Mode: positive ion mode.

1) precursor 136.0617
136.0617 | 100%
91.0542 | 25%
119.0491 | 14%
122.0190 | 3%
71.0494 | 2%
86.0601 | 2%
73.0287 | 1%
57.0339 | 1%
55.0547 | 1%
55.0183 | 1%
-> Ion formula C5H6N5+; adduct and structure open. RT = 0.3 min

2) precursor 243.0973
243.0974 | 100% C10H15N2O5+ precursor
125.0233 | 26% C6H5O3+
225.0884 | 24%
183.0764 | 20% C8H11N2O3+ (loss of C2H4O2)
225.1226 | 17%
207.0778 | 16%
81.0336 | 13% C5H5O+
165.0660 | 13% C8H9N2O2+ (loss of C2H6O3)
179.0826 | 12%
69.0338 | 9% C4H5O+
-> Tentative composition C10H15N2O5+. (p = 0.78). RT = 0.3 min

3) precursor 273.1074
273.1077 | 100% C11H17N2O6+ precursor
255.0974 | 26% C11H15N2O5+ (loss of H2O)
255.1337 | 21%
70.0653 | 9% C4H8N+
197.0925 | 9% C9H13N2O3+ (loss of C2H4O3)
149.0712 | 9% C8H9N2O+
84.0809 | 9% C5H10N+
237.0886 | 9%
237.1234 | 8%
167.0817 | 8% C8H11N2O2+
-> Likely formula C11H16N2O6 ([M+H]+, ion C11H17N2O6+). (p = 0.82). RT = 0.3 min.
Candidates for C11H16N2O6 [M+H]+, with the chance of each: Cc1cc(=O)[nH]c(C2OC(CO)C(O)C(O)C2O)n1 (0.07) | Cn1cc(C2OC(CO)C(O)C2O)c(=O)n(C)c1=O (0.03) | COC(=O)Cc1cn2c(n1)C(O)C(O)C(O)C2CO (0.03) | not listed (0.87)

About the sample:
Organism: Homo sapiens
Acquired on: Q Exactive
Preparation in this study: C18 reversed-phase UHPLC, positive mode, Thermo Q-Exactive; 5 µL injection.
Sample: time: 19:00; method: C18 reversed-phase, positive mode, Q Exactive
Title: SEED - - part 1 Jan 2018
MassIVE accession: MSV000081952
